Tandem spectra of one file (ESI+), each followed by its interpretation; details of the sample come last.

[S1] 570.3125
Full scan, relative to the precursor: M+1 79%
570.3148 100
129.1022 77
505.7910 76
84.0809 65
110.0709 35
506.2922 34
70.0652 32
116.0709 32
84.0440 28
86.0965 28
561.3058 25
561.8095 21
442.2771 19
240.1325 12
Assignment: Fragments with one fitting formula: 129.1022 C6H13N2O+, 116.0709 C5H10NO2+, 110.0709 C5H8N3+, 86.0965 C5H12N+, 84.0809 C5H10N+, 84.0440 C4H6NO+, 70.0652 C4H8N+. Commonly read as 110.0709 (histidine immonium), 86.0965 (leucine or isoleucine immonium), 84.0809 (lysine or pipecolate immonium), though other structures fit. tR 5.3 min. CE 32.

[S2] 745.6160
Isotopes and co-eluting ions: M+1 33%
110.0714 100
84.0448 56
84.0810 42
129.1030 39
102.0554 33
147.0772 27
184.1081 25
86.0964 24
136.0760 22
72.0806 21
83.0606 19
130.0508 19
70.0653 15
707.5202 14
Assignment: Fragments with one fitting formula: 136.0760 C8H10NO+, 110.0714 C5H8N3+, 102.0554 C4H8NO2+, 86.0964 C5H12N+, 84.0810 C5H10N+, 84.0448 C4H6NO+, 83.0606 C4H7N2+, 72.0806 C4H10N+, 70.0653 C4H8N+. Commonly read as 136.0760 (tyrosine immonium), 110.0714 (histidine immonium), 86.0964 (leucine or isoleucine immonium), though other structures fit. tR 5.1 min. CE 32.

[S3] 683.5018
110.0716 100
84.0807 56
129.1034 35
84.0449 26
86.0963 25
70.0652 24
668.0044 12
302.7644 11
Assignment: Fragments with one fitting formula: 110.0716 C5H8N3+, 86.0963 C5H12N+, 84.0807 C5H10N+, 84.0449 C4H6NO+, 70.0652 C4H8N+. Commonly read as 110.0716 (histidine immonium), 86.0963 (leucine or isoleucine immonium), 84.0807 (lysine or pipecolate immonium), though other structures fit. The spectrum may be mixed. tR 5.0 min. CE 32.

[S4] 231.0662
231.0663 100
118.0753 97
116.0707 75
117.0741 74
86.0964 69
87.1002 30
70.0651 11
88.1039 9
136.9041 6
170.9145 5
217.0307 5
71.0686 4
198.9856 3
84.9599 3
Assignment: Fragments with one fitting formula: 116.0707 C5H10NO2+, 86.0964 C5H12N+, 70.0651 C4H8N+. Commonly read as 86.0964 (leucine or isoleucine immonium), though other structures fit. The spectrum may be mixed. tR 5.1 min. CE 32.

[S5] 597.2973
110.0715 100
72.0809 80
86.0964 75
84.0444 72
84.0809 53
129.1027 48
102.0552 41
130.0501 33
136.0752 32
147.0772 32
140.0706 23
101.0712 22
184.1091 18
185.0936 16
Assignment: Fragments with one fitting formula: 140.0706 C7H10NO2+, 130.0501 C5H8NO3+, 129.1027 C6H13N2O+, 110.0715 C5H8N3+, 102.0552 C4H8NO2+, 101.0712 C4H9N2O+, 86.0964 C5H12N+, 84.0809 C5H10N+, 84.0444 C4H6NO+, 72.0809 C4H10N+. Commonly read as 110.0715 (histidine immonium), 86.0964 (leucine or isoleucine immonium), 84.0809 (lysine or pipecolate immonium), though other structures fit. The spectrum may be mixed. tR 5.2 min. CE 32.

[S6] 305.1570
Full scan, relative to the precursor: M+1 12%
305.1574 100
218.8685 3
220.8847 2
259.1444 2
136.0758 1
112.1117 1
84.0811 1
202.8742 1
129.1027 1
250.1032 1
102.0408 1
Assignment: Fragments with one fitting formula: 136.0758 C8H10NO+, 129.1027 C6H13N2O+, 112.1117 C7H14N+, 84.0811 C5H10N+. Commonly read as 136.0758 (tyrosine immonium), 84.0811 (lysine or pipecolate immonium), though other structures fit. tR 5.2 min. CE 32.

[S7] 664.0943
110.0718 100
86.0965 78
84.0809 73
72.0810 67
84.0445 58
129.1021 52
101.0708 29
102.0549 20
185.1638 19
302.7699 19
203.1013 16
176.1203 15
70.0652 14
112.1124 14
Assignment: Fragments with one fitting formula: 129.1021 C6H13N2O+, 112.1124 C7H14N+, 110.0718 C5H8N3+, 102.0549 C4H8NO2+, 101.0708 C4H9N2O+, 86.0965 C5H12N+, 84.0809 C5H10N+, 84.0445 C4H6NO+, 72.0810 C4H10N+, 70.0652 C4H8N+. Commonly read as 110.0718 (histidine immonium), 86.0965 (leucine or isoleucine immonium), 84.0809 (lysine or pipecolate immonium), though other structures fit. Tentative formulas, best first: C18H23N7NaO19+ 0.23. The spectrum may be mixed. tR 5.2 min. CE 32.

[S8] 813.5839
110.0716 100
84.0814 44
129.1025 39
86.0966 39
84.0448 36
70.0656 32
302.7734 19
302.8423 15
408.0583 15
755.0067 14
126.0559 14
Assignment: Fragments with one fitting formula: 129.1025 C6H13N2O+, 110.0716 C5H8N3+, 86.0966 C5H12N+, 84.0814 C5H10N+, 84.0448 C4H6NO+, 70.0656 C4H8N+. Commonly read as 110.0716 (histidine immonium), 86.0966 (leucine or isoleucine immonium), 84.0814 (lysine or pipecolate immonium), though other structures fit. The spectrum may be mixed. tR 5.0 min. CE 32.

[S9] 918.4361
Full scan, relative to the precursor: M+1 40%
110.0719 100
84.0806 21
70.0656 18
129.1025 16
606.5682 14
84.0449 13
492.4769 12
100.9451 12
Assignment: Fragments with one fitting formula: 129.1025 C6H13N2O+, 84.0806 C5H10N+, 84.0449 C4H6NO+, 70.0656 C4H8N+. Commonly read as 84.0806 (lysine or pipecolate immonium), 70.0656 (proline immonium), though other structures fit. tR 5.1 min. CE 32.

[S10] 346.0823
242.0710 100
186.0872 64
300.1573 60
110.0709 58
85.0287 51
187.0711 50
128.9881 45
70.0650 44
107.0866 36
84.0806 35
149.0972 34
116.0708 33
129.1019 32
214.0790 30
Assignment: Fragments with one fitting formula: 129.1019 C6H13N2O+, 116.0708 C5H10NO2+, 110.0709 C5H8N3+, 85.0287 C4H5O2+, 84.0806 C5H10N+, 70.0650 C4H8N+. Commonly read as 110.0709 (histidine immonium), 84.0806 (lysine or pipecolate immonium), 70.0650 (proline immonium), though other structures fit. tR 5.3 min. CE 32.

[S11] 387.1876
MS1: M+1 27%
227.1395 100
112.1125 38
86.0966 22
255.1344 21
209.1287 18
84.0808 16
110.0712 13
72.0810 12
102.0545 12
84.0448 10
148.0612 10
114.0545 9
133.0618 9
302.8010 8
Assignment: Tentative composition C16H27N4O7+. tR 5.1 min. CE 32.
Fragment ions: 72.0810 = C4H10N+ | 84.0448 = C4H6NO+ | 84.0808 = C5H10N+ | 86.0966 = C5H12N+ | 102.0545 = C4H8NO2+ | 110.0712 = C5H8N3+ | 112.1125 = C7H14N+ | 114.0545 = C5H8NO2+ | 133.0618 = C4H9N2O3+ | 148.0612 = C5H10NO4+ | 209.1287 = C11H17N2O2+ | 227.1395 = C11H19N2O3+ | 255.1344 = C12H19N2O4+

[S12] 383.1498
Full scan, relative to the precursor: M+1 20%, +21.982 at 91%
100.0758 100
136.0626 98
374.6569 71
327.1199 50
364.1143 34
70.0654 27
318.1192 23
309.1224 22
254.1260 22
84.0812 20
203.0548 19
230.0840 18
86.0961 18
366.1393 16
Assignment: Fragments with one fitting formula: 100.0758 C5H10NO+, 86.0961 C5H12N+, 84.0812 C5H10N+, 70.0654 C4H8N+. Commonly read as 86.0961 (leucine or isoleucine immonium), 84.0812 (lysine or pipecolate immonium), 70.0654 (proline immonium), though other structures fit. tR 5.1 min. CE 32.

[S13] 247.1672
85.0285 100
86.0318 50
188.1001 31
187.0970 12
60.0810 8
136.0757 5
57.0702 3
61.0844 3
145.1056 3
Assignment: Fragments with one fitting formula: 85.0285 C4H5O2+, 60.0810 C3H10N+. Commonly read as 85.0285 (the acylcarnitine marker), though other structures fit. The spectrum may be mixed. tR 5.0 min. CE 32.

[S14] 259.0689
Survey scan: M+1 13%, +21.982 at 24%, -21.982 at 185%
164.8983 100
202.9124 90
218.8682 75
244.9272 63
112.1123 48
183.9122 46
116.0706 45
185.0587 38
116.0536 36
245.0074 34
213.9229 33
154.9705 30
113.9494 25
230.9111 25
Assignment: Fragments with one fitting formula: 116.0706 C5H10NO2+. tR 5.1 min. CE 32.

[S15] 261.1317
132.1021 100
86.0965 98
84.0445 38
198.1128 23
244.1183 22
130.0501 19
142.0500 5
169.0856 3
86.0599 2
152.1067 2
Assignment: Fragments with one fitting formula: 132.1021 C6H14NO2+, 86.0965 C5H12N+, 84.0445 C4H6NO+. Commonly read as 86.0965 (leucine or isoleucine immonium), 84.0445 (glutamate or glutamine fragment), though other structures fit. Tentative formulas, best first: C11H18N4NaO2+ 0.08. The spectrum may be mixed. tR 5.2 min. CE 32.

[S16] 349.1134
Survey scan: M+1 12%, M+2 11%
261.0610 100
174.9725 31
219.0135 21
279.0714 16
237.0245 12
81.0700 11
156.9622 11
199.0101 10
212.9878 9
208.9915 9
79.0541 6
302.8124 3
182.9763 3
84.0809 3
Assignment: Fragments with one fitting formula: 81.0700 C6H9+, 79.0541 C6H7+. tR 5.3 min. CE 32.

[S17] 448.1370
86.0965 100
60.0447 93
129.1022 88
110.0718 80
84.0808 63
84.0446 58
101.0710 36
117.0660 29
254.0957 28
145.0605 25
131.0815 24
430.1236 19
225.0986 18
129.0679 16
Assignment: Fragments with one fitting formula: 145.0605 C5H9N2O3+, 131.0815 C5H11N2O2+, 129.1022 C6H13N2O+, 117.0660 C4H9N2O2+, 110.0718 C5H8N3+, 101.0710 C4H9N2O+, 86.0965 C5H12N+, 84.0808 C5H10N+, 84.0446 C4H6NO+, 60.0447 C2H6NO+. Commonly read as 110.0718 (histidine immonium), 86.0965 (leucine or isoleucine immonium), 84.0808 (lysine or pipecolate immonium), though other structures fit. The spectrum may be mixed. tR 5.2 min. CE 32.

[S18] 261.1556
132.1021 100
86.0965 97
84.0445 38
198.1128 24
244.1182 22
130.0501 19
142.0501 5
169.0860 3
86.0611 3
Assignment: Tentative composition C10H21N4O4+. The call may need more than this one scan. The spectrum may be mixed. tR 5.2 min. CE 32.
Ranked candidates for C10H20N4O4 [M+H]+: 0.14 Asparaginyl-Lysine, NCCCCC(NC(=O)C(N)CC(N)=O)C(=O)O | 0.86 none of these
Fragment ions: 84.0445 = C4H6NO+ | 86.0965 = C5H12N+ | 130.0501 = C5H8NO3+ | 132.1021 = C6H14NO2+ | 142.0501 = C6H8NO3+

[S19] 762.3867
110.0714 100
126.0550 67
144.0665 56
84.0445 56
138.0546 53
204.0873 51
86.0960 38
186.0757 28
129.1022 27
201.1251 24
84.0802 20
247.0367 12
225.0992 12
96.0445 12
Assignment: Fragments with one fitting formula: 129.1022 C6H13N2O+, 126.0550 C6H8NO2+, 110.0714 C5H8N3+, 96.0445 C5H6NO+, 86.0960 C5H12N+, 84.0445 C4H6NO+. Commonly read as 110.0714 (histidine immonium), 86.0960 (leucine or isoleucine immonium), 84.0445 (glutamate or glutamine fragment), though other structures fit. The spectrum may be mixed. tR 5.2 min. CE 32.

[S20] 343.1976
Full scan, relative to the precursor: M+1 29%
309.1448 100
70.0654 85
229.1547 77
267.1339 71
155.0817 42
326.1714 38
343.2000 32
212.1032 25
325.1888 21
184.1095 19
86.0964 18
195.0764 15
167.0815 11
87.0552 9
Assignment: The ion is C15H27N4O5+. tR 5.1 min. CE 32.
Fragment ions: 70.0654 = C4H8N+ | 86.0964 = C5H12N+ | 87.0552 = C3H7N2O+ | 155.0817 = C7H11N2O2+ | 167.0815 = C8H11N2O2+ | 195.0764 = C9H11N2O3+ | 212.1032 = C9H14N3O3+ | 229.1547 = C11H21N2O3+ | 267.1339 = C13H19N2O4+ (loss of C2H8N2O) | 326.1714 = C15H24N3O5+ (loss of NH3) | 343.2000 = C15H27N4O5+ (precursor)

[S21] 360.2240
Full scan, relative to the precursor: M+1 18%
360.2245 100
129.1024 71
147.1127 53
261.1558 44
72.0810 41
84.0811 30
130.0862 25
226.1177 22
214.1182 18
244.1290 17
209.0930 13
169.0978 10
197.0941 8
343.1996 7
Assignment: Tentatively Asn-Val-Lys, CC(C)C(NC(=O)C(N)CC(N)=O)C(=O)NC(CCCCN)C(=O)O or a related isomer (C15H29N5O5, [M+H]+). Class: Polypeptides. tR 5.2 min. CE 32.
Ranked candidates for C15H29N5O5 [M+H]+: 0.41 Asn-Val-Lys, CC(C)C(NC(=O)C(N)CC(N)=O)C(=O)NC(CCCCN)C(=O)O | 0.03 valylasparagyllysine, CC(C)C(N)C(=O)NC(CC(N)=O)C(=O)NC(CCCCN)C(=O)O | 0.56 none of these
Fragment ions: 72.0810 = C4H10N+ | 84.0811 = C5H10N+ | 129.1024 = C6H13N2O+ | 130.0862 = C6H12NO2+ | 147.1127 = C6H15N2O2+ | 169.0978 = C8H13N2O2+ | 197.0941 = C12H11N3+• | 214.1182 = C9H16N3O3+ | 244.1290 = C10H18N3O4+ | 261.1558 = C10H21N4O4+ (loss of C5H9NO) | 360.2245 = C15H30N5O5+ (precursor)

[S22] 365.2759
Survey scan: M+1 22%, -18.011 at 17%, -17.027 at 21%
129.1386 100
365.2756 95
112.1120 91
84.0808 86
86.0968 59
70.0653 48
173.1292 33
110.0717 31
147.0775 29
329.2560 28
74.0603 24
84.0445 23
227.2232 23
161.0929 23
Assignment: Precursor loses 2 H2O to 329.2560. Fragments with one fitting formula: 173.1292 C8H17N2O2+, 129.1386 C7H17N2+, 112.1120 C7H14N+, 110.0717 C5H8N3+, 86.0968 C5H12N+, 84.0808 C5H10N+, 84.0445 C4H6NO+, 74.0603 C3H8NO+, 70.0653 C4H8N+. Commonly read as 110.0717 (histidine immonium), 86.0968 (leucine or isoleucine immonium), 84.0808 (lysine or pipecolate immonium), though other structures fit. tR 5.1 min. CE 32.

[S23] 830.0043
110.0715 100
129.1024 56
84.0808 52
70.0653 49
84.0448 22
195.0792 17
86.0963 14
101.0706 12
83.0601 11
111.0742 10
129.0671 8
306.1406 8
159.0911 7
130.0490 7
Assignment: Fragments with one fitting formula: 129.1024 C6H13N2O+, 110.0715 C5H8N3+, 101.0706 C4H9N2O+, 86.0963 C5H12N+, 84.0808 C5H10N+, 84.0448 C4H6NO+, 83.0601 C4H7N2+, 70.0653 C4H8N+. Commonly read as 110.0715 (histidine immonium), 84.0808 (lysine or pipecolate immonium), 84.0448 (glutamate or glutamine fragment), though other structures fit. The spectrum may be mixed. tR 5.1 min. CE 32.

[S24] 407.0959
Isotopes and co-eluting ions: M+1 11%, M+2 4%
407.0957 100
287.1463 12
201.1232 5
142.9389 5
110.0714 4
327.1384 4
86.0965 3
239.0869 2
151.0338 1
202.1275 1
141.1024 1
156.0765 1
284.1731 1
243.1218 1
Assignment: Precursor loses SO3 to 327.1384. Fragments with one fitting formula: 156.0765 C6H10N3O2+, 141.1024 C7H13N2O+, 110.0714 C5H8N3+, 86.0965 C5H12N+. Commonly read as 110.0714 (histidine immonium), 86.0965 (leucine or isoleucine immonium), though other structures fit. tR 5.2 min. CE 32.

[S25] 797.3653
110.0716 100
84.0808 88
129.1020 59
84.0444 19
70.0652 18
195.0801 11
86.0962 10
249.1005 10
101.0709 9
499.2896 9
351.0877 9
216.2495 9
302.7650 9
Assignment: Fragments with one fitting formula: 129.1020 C6H13N2O+, 110.0716 C5H8N3+, 101.0709 C4H9N2O+, 86.0962 C5H12N+, 84.0808 C5H10N+, 84.0444 C4H6NO+, 70.0652 C4H8N+. Commonly read as 110.0716 (histidine immonium), 84.0808 (lysine or pipecolate immonium), 84.0444 (glutamate or glutamine fragment), though other structures fit. The spectrum may be mixed. tR 5.0 min. CE 32.

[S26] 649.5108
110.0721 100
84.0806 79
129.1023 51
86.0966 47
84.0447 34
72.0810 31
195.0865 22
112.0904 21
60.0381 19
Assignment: Fragments with one fitting formula: 129.1023 C6H13N2O+, 86.0966 C5H12N+, 84.0806 C5H10N+, 84.0447 C4H6NO+, 72.0810 C4H10N+. Commonly read as 86.0966 (leucine or isoleucine immonium), 84.0806 (lysine or pipecolate immonium), 84.0447 (glutamate or glutamine fragment), though other structures fit. The spectrum may be mixed. tR 5.0 min. CE 32.

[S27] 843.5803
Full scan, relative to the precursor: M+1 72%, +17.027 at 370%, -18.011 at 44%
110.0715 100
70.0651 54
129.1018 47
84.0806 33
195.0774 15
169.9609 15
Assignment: Fragments with one fitting formula: 110.0715 C5H8N3+, 84.0806 C5H10N+, 70.0651 C4H8N+. Commonly read as 110.0715 (histidine immonium), 84.0806 (lysine or pipecolate immonium), 70.0651 (proline immonium), though other structures fit. tR 5.0 min. CE 32.

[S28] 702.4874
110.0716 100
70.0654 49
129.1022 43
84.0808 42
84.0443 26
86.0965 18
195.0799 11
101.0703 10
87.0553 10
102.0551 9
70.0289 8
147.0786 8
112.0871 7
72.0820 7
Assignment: Fragments with one fitting formula: 129.1022 C6H13N2O+, 112.0871 C5H10N3+, 110.0716 C5H8N3+, 102.0551 C4H8NO2+, 87.0553 C3H7N2O+, 86.0965 C5H12N+, 84.0808 C5H10N+, 84.0443 C4H6NO+, 70.0654 C4H8N+, 70.0289 C3H4NO+. Commonly read as 110.0716 (histidine immonium), 86.0965 (leucine or isoleucine immonium), 84.0808 (lysine or pipecolate immonium), though other structures fit. The spectrum may be mixed. tR 5.0 min. CE 32.

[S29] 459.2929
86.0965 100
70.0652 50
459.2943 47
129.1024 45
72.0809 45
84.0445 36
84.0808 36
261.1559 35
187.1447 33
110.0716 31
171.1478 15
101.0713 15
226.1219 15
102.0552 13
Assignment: Fragments with one fitting formula: 129.1024 C6H13N2O+, 110.0716 C5H8N3+, 102.0552 C4H8NO2+, 101.0713 C4H9N2O+, 86.0965 C5H12N+, 84.0808 C5H10N+, 84.0445 C4H6NO+, 72.0809 C4H10N+, 70.0652 C4H8N+. Commonly read as 110.0716 (histidine immonium), 86.0965 (leucine or isoleucine immonium), 84.0808 (lysine or pipecolate immonium), though other structures fit. Tentative formulas, best first: C20H39N6O6+ 0.35. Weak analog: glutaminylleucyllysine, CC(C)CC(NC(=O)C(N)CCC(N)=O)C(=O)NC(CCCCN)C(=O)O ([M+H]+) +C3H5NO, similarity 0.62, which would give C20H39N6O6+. The spectrum may be mixed. tR 5.2 min. CE 32.

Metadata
Organism or sample type: Homo sapiens
Acquired on: Thermo Q Exactive HF-X Orbitrap
Sample: material: seminal plasma; clinical group: low semen quality; birth outcome: Not-live birth; chromatography: Reversed phase; Acquity UPLC HSS T3 C18 (100 x 2.1mm, 1.8um); seminal quality: LSQ
Title: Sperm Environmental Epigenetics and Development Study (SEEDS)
